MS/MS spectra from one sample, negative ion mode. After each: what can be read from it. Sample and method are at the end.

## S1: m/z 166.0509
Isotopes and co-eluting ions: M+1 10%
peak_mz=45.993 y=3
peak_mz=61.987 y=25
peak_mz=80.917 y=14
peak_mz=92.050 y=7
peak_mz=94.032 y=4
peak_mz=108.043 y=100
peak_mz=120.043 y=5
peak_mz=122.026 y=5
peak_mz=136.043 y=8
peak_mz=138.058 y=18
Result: Composition C8H8NO3-; not identified further. This scan alone may not settle the call. Some main peaks are unassigned, so the spectrum may be mixed. Observed at 1.5 min.

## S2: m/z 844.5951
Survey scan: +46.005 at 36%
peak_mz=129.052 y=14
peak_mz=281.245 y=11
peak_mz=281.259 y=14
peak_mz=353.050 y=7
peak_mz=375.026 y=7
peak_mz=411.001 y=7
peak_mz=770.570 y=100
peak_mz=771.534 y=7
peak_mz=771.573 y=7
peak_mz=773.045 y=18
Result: Tentatively the lipid PC 36:3 (C44H82NO8P, [M+CH3COO]-). What was isolated is the M+2 isotope of that ion. Confidence 0.52. Observed at 1.5 min.

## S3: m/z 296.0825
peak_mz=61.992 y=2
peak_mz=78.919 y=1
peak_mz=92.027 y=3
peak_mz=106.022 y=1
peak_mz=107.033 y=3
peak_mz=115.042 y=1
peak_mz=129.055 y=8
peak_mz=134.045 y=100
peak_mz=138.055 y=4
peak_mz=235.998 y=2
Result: Tentatively 5'-methylthioadenosine, CSCC1OC(n2cnc3c(N)ncnc32)C(O)C1O (C11H15N5O3S, [M-H]-). Confidence 0.52. Observed at 1.5 min.
Structure candidates for C11H15N5O3S [M-H]-, most likely first: 5'-methylthioadenosine, CSCC1OC(n2cnc3c(N)ncnc32)C(O)C1O, p=0.52; not listed, p=0.48

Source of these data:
Species: Homo sapiens
MS platform: ABI Sciex 6600 TripleTOF
Preparation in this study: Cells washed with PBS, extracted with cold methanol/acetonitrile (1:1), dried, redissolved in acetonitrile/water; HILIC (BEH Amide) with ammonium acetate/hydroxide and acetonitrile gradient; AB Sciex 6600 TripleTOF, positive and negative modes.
Genotype: circLARP2 knockout
Strain: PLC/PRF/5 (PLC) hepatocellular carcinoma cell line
Material: Cultured cells
Sample: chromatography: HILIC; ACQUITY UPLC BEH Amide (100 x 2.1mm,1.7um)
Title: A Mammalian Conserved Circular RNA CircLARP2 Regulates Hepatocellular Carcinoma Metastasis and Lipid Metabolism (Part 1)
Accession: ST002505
